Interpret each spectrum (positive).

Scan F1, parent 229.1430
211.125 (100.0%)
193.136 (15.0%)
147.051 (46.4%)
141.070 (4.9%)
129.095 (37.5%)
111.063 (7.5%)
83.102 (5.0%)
Ion formula probably C12H21O4+. A better scan would help confirm this. Much of the strong signal is not assigned to this ion. tR 381 s.

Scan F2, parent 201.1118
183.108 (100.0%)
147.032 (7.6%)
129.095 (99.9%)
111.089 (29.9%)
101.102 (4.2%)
Ion formula probably C10H17O4+. A better scan would help confirm this. Much of the strong signal is not assigned to this ion. tR 379 s.

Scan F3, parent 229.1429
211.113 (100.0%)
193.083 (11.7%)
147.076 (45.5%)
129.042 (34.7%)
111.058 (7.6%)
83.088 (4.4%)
Ion formula probably C12H21O4+. A better scan would help confirm this. Much of the strong signal is not assigned to this ion. tR 386 s.

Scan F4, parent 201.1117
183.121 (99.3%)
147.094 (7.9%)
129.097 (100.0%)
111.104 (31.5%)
Ion formula probably C10H17O4+. A better scan would help confirm this. Much of the strong signal is not assigned to this ion. tR 382 s.

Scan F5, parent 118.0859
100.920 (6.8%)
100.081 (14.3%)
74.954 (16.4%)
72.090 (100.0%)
Ion formula probably C5H12NO2+. Much of the strong signal is not assigned to this ion. tR 384 s.

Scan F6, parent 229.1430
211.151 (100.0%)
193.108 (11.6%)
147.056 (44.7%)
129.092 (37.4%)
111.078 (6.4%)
Ion formula probably C12H21O4+. A better scan would help confirm this. Much of the strong signal is not assigned to this ion. tR 387 s.

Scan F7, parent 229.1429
211.133 (100.0%) C12H19O3+
193.115 (11.5%)
147.058 (47.9%)
141.080 (5.2%)
129.090 (38.3%) C7H13O2+
Ion formula probably C12H21O4+. A better scan would help confirm this. tR 380 s.

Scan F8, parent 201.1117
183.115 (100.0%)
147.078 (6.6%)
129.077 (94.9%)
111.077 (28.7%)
Ion formula probably C10H17O4+. A better scan would help confirm this. Much of the strong signal is not assigned to this ion. tR 380 s.

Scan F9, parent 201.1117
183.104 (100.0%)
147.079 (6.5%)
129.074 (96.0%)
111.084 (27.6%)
Ion formula probably C10H17O4+. A better scan would help confirm this. Much of the strong signal is not assigned to this ion. tR 386 s.

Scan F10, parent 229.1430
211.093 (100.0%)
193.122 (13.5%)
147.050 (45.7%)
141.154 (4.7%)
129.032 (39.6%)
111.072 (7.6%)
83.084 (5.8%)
Ion formula probably C12H21O4+. A better scan would help confirm this. Much of the strong signal is not assigned to this ion. tR 383 s.

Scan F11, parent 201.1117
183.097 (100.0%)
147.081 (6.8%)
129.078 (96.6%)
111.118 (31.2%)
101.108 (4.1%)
Ion formula probably C10H17O4+. A better scan would help confirm this. tR 384 s.

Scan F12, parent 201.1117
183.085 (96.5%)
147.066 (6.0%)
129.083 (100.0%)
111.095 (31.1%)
Ion formula probably C10H17O4+. A better scan would help confirm this. Much of the strong signal is not assigned to this ion. tR 385 s.

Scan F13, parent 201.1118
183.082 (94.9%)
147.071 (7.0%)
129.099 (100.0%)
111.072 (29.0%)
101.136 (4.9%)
Ion formula probably C10H17O4+. A better scan would help confirm this. Much of the strong signal is not assigned to this ion. tR 383 s.

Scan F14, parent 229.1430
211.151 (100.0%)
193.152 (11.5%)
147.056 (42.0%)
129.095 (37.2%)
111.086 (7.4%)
Ion formula C12H21O4+; adduct and structure open. A better scan would help confirm this. Much of the strong signal is not assigned to this ion. tR 385 s.

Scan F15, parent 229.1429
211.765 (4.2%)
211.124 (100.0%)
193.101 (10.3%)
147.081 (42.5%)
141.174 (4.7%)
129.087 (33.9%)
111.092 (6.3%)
Ion formula probably C12H21O4+. A better scan would help confirm this. Much of the strong signal is not assigned to this ion. tR 384 s.

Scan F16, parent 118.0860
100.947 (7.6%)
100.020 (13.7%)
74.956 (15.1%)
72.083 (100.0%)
Ion formula probably C5H12NO2+. tR 383 s.

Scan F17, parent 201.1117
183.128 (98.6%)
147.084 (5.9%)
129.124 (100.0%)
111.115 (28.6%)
Ion formula probably C10H17O4+. A better scan would help confirm this. Much of the strong signal is not assigned to this ion. tR 388 s.

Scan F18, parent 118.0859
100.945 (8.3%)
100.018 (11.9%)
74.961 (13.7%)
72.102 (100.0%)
Ion formula probably C5H12NO2+. Much of the strong signal is not assigned to this ion. tR 385 s.

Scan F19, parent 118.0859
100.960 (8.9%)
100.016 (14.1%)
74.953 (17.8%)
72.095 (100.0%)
Ion formula probably C5H12NO2+. Much of the strong signal is not assigned to this ion. tR 381 s.

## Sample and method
Instrument: LTQ Orbitrap Velos (Thermo Scientific)
Run type: pooled QC
Project: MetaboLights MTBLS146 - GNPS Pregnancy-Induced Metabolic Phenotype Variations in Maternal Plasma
Tags: Homo sapiens
